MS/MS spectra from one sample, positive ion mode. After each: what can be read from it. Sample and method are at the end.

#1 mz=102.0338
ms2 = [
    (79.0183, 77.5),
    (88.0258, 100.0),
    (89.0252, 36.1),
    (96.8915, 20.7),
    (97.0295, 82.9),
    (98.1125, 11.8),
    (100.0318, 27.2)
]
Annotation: Unknown. Retention 285 s.

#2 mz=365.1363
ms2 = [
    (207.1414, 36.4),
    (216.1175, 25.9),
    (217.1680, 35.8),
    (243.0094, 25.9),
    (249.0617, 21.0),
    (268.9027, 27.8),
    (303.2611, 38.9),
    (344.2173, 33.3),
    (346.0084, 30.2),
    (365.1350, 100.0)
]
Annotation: The ion is C20H22NaO5+. This ion alone may not settle the call. Much of the strong signal is not assigned to this ion. Retention 293 s.

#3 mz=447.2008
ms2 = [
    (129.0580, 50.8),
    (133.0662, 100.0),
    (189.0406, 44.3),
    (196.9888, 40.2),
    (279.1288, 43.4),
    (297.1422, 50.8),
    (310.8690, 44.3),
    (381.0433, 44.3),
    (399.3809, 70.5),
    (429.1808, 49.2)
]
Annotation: Tentative composition C24H31O8+. Much of the strong signal is not assigned to this ion. Retention 294 s.

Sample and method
Species named by the depositors: Homo sapiens
Acquired on: maXis
Preparation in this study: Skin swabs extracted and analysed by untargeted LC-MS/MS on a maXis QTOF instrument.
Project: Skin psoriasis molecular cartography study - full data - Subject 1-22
